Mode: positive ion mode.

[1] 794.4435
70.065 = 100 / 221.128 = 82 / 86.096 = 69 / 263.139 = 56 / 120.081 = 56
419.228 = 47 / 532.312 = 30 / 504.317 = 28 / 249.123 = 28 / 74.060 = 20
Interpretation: By mass alone: 120.081 C8H10N+, 86.096 C5H12N+, 74.060 C3H8NO+, 70.065 C4H8N+. Commonly read as 120.081 (phenylalanine immonium), 86.096 (leucine or isoleucine immonium), 70.065 (proline immonium), though other structures fit. No confident formula. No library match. Retention 314 s.

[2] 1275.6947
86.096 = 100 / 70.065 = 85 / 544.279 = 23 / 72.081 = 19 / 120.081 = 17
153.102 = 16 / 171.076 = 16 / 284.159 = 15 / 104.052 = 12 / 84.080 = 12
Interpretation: By mass alone: 171.076 C7H11N2O3+, 153.102 C8H13N2O+, 120.081 C8H10N+, 86.096 C5H12N+, 84.080 C5H10N+, 72.081 C4H10N+, 70.065 C4H8N+. Commonly read as 120.081 (phenylalanine immonium), 86.096 (leucine or isoleucine immonium), 70.065 (proline immonium), though other structures fit. No confident formula. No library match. Retention 314 s.

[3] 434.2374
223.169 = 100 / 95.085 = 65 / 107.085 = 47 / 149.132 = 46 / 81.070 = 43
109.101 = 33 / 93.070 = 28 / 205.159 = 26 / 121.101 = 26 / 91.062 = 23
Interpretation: Tentative composition C20H36NO9+. Retention 315 s.
Peak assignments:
- 223.169 = C14H23O2+
- 205.159 = C14H21O+
- 149.132 = C11H17+
- 121.101 = C9H13+
- 109.101 = C8H13+
- 107.085 = C8H11+
- 95.085 = C7H11+
- 93.070 = C7H9+
- 81.070 = C6H9+

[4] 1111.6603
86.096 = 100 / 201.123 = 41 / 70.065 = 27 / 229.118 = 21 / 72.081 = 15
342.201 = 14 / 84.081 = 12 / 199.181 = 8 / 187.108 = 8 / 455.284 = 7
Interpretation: By mass alone: 86.096 C5H12N+, 84.081 C5H10N+, 72.081 C4H10N+, 70.065 C4H8N+. Commonly read as 86.096 (leucine or isoleucine immonium), 70.065 (proline immonium), though other structures fit. No confident formula. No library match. Retention 323 s.

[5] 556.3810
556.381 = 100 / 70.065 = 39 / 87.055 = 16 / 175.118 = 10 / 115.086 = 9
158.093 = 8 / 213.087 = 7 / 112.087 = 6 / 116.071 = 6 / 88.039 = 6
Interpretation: C26H50N7O6+; most likely C26H49N7O6 as [M+H]+. No structure assigned. Retention 369 s.
Candidates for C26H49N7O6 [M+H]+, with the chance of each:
- CCCCCCCCCCCCCC(=O)NCC(=O)NC(CC(N)=O)C(=O)NC(CCCNC(=N)N)C(=O)O (in silico): 0.11
- none of these: 0.89
Peak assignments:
- 556.381 = C26H50N7O6+ precursor
- 213.087 = C9H13N2O4+
- 175.118 = C6H15N4O2+
- 158.093 = C6H12N3O2+
- 116.071 = C5H10NO2+
- 115.086 = C5H11N2O+
- 112.087 = C5H10N3+
- 88.039 = C3H6NO2+
- 87.055 = C3H7N2O+
- 70.065 = C4H8N+

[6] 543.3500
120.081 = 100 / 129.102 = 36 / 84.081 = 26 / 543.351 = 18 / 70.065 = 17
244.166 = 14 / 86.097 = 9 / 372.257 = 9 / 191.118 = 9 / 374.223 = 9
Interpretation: By mass alone: 129.102 C6H13N2O+, 120.081 C8H10N+, 86.097 C5H12N+, 84.081 C5H10N+, 70.065 C4H8N+. Commonly read as 120.081 (phenylalanine immonium), 84.081 (lysine or pipecolate immonium), 70.065 (proline immonium), though other structures fit. No confident formula. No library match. Retention 378 s.

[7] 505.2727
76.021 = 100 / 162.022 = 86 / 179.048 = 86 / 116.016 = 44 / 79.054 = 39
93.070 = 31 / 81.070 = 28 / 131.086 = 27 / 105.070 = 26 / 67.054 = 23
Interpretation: Tentative composition C27H41N2O5S+. Retention 387 s.
Peak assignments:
- 162.022 = C5H8NO3S+
- 131.086 = C10H11+
- 116.016 = C4H6NOS+
- 105.070 = C8H9+
- 93.070 = C7H9+
- 81.070 = C6H9+
- 79.054 = C6H7+
- 76.021 = C2H6NS+
- 67.054 = C5H7+

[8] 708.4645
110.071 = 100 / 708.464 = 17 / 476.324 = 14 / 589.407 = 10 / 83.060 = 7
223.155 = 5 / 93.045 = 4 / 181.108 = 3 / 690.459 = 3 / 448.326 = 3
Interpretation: By mass alone: 110.071 C5H8N3+, 83.060 C4H7N2+. Commonly read as 110.071 (histidine immonium), though other structures fit. No confident formula. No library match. Retention 388 s.

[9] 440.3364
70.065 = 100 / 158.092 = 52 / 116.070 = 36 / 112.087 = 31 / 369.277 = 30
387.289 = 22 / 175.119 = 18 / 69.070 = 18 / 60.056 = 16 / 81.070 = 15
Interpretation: C25H46NO5+; most likely C25H45NO5 as [M+H]+. No structure assigned. Retention 417 s.
Peak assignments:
- 387.289 = C25H39O3+
- 369.277 = C25H37O2+
- 116.070 = C5H10NO2+
- 81.070 = C6H9+
- 70.065 = C4H8N+
- 69.070 = C5H9+

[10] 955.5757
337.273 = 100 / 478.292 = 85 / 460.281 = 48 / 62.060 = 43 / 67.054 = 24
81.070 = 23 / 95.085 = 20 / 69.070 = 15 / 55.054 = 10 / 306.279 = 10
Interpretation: Tentative composition C46H89N2O14P2+. Likely class: Glycerophospholipids. Retention 440 s.
Peak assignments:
- 478.292 = C23H45NO7P+
- 460.281 = C23H43NO6P+
- 337.273 = C21H37O3+
- 306.279 = C20H36NO+
- 95.085 = C7H11+
- 81.070 = C6H9+
- 69.070 = C5H9+
- 67.054 = C5H7+
- 62.060 = C2H8NO+
- 55.054 = C4H7+

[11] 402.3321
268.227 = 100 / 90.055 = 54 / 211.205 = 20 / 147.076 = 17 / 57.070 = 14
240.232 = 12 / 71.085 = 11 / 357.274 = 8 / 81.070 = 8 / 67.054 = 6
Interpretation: C21H44N3O4+; most likely C21H40N2O4 as [M+NH4]+. No structure assigned. Likely class: Carboxylic acids and derivatives. Retention 452 s.
Peak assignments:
- 357.274 = C19H37N2O4+
- 268.227 = C16H30NO2+
- 240.232 = C15H30NO+
- 211.205 = C14H27O+
- 147.076 = C5H11N2O3+
- 90.055 = C3H8NO2+
- 81.070 = C6H9+
- 71.085 = C5H11+
- 67.054 = C5H7+
- 57.070 = C4H9+

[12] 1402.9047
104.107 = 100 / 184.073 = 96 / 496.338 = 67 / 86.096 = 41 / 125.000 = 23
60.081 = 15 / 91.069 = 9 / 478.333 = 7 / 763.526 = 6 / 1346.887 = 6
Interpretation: By mass alone: 104.107 C5H14NO+, 86.096 C5H12N+, 60.081 C3H10N+. Commonly read as 104.107 (choline), though other structures fit. No confident formula. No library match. Retention 456 s.

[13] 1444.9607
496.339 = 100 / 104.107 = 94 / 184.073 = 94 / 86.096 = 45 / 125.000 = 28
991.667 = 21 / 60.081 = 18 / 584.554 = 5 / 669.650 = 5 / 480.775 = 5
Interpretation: By mass alone: 104.107 C5H14NO+, 86.096 C5H12N+, 60.081 C3H10N+. Commonly read as 104.107 (choline), though other structures fit. No confident formula. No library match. Retention 456 s.

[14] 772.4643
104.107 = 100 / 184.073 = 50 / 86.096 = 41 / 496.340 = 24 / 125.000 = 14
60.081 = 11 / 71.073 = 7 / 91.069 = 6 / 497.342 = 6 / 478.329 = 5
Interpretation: By mass alone: 104.107 C5H14NO+, 86.096 C5H12N+, 60.081 C3H10N+. Commonly read as 104.107 (choline), though other structures fit. No confident formula. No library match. Retention 456 s.

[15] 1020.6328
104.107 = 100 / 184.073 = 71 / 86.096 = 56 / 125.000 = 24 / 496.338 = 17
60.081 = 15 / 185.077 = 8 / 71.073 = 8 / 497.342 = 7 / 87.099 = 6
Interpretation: By mass alone: 104.107 C5H14NO+, 86.096 C5H12N+, 60.081 C3H10N+. Commonly read as 104.107 (choline), though other structures fit. No confident formula. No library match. Retention 457 s.

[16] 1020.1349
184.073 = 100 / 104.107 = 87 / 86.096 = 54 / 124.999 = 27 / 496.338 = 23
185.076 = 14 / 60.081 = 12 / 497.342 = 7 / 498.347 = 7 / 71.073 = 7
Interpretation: By mass alone: 104.107 C5H14NO+, 86.096 C5H12N+, 60.081 C3H10N+. Commonly read as 104.107 (choline), though other structures fit. No confident formula. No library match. Retention 459 s.

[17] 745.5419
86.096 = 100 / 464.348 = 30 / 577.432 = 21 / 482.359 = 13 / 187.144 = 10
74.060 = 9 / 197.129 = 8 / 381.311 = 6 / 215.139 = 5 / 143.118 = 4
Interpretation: By mass alone: 86.096 C5H12N+, 74.060 C3H8NO+. Commonly read as 86.096 (leucine or isoleucine immonium), though other structures fit. No confident formula. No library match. Retention 461 s.

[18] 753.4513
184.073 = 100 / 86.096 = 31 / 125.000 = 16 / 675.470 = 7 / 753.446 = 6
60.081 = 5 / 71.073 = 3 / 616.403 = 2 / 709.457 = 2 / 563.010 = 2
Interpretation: By mass alone: 86.096 C5H12N+, 60.081 C3H10N+. No confident formula. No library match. Retention 463 s.

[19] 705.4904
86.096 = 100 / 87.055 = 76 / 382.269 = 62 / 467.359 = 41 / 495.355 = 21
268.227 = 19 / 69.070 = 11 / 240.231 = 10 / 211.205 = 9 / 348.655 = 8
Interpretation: By mass alone: 87.055 C3H7N2O+, 86.096 C5H12N+, 69.070 C5H9+. Commonly read as 86.096 (leucine or isoleucine immonium), though other structures fit. Tentative formulas, best first: C37H65N6O7+ (score 0.13, explains 77%). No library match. Retention 470 s.

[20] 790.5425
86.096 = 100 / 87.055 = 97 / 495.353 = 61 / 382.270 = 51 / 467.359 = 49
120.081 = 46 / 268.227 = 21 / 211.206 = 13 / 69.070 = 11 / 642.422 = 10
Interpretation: By mass alone: 120.081 C8H10N+, 87.055 C3H7N2O+, 86.096 C5H12N+, 69.070 C5H9+. Commonly read as 120.081 (phenylalanine immonium), 86.096 (leucine or isoleucine immonium), though other structures fit. No confident formula. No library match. Retention 483 s.

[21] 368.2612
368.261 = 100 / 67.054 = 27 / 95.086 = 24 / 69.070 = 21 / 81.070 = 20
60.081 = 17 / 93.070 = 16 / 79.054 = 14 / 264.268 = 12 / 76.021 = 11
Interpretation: C21H38NO2S+; most likely C21H37NO2S as [M+H]+. No structure assigned. Retention 488 s.
Candidates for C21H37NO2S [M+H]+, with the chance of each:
- CCCCCC=CCC=CCCCCCCCC1NC(C(=O)O)CS1 (in silico): 0.22
- none of these: 0.78
Peak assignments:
- 368.261 = C21H38NO2S+ precursor
- 264.268 = C18H34N+
- 95.086 = C7H11+
- 93.070 = C7H9+
- 81.070 = C6H9+
- 79.054 = C6H7+
- 76.021 = C2H6NS+
- 69.070 = C5H9+
- 67.054 = C5H7+
- 60.081 = C3H10N+

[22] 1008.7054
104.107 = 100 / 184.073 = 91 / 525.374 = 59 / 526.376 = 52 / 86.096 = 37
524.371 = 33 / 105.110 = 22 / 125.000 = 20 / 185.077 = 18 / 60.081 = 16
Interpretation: By mass alone: 104.107 C5H14NO+, 86.096 C5H12N+, 60.081 C3H10N+. Commonly read as 104.107 (choline), though other structures fit. No confident formula. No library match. Retention 492 s.

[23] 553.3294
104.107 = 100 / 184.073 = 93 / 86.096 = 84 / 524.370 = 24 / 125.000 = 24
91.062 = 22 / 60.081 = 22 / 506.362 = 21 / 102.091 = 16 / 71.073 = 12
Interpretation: By mass alone: 104.107 C5H14NO+, 102.091 C5H12NO+, 86.096 C5H12N+, 60.081 C3H10N+. Commonly read as 104.107 (choline), though other structures fit. No confident formula. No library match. Retention 493 s.

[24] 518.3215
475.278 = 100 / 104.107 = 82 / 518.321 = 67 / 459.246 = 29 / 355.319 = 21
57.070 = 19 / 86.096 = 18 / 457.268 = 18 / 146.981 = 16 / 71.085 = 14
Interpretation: A weak lead: LPE 19:0, C24H50NO7P, [M+Na]+. Retention 509 s.
Peak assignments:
- 518.321 = C24H50NNaO7P+ precursor
- 475.278 = C22H45NaO7P+
- 457.268 = C22H43NaO6P+
- 355.319 = C22H43O3+
- 146.981 = C2H5NaO4P+
- 104.107 = C5H14NO+
- 86.096 = C5H12N+
- 71.085 = C5H11+
- 57.070 = C4H9+

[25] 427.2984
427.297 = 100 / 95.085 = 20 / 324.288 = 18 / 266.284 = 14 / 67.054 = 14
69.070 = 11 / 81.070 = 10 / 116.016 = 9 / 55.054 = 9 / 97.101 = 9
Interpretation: By mass alone: 97.101 C7H13+, 95.085 C7H11+, 81.070 C6H9+, 69.070 C5H9+, 67.054 C5H7+, 55.054 C4H7+. No confident formula. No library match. Retention 529 s.

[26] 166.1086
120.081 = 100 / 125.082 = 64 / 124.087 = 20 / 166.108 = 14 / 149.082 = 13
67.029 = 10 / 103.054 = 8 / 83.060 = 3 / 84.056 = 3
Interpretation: The ion is C7H12N5+. Retention 556 s.
Peak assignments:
- 166.108 = C7H12N5+ precursor
- 149.082 = C7H9N4+
- 125.082 = C5H9N4+
- 124.087 = C6H10N3+
- 67.029 = C3H3N2+

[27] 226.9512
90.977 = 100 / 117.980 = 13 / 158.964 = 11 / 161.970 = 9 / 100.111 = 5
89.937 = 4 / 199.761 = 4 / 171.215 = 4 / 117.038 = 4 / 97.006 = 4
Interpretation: Likely inorganic or metal-containing ion. Retention 594 s.

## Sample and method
Sample origin: Mus musculus
Mass spectrometer: Q Exactive
Preparation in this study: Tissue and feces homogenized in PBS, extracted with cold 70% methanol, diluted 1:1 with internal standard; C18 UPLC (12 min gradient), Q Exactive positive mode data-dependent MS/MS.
Run details: material: duodenum; genotype: wild type; extract: 70% methanol
Study: BAAT knockout mouse metabolome
Tags: Mouse, bile acid, BAAT
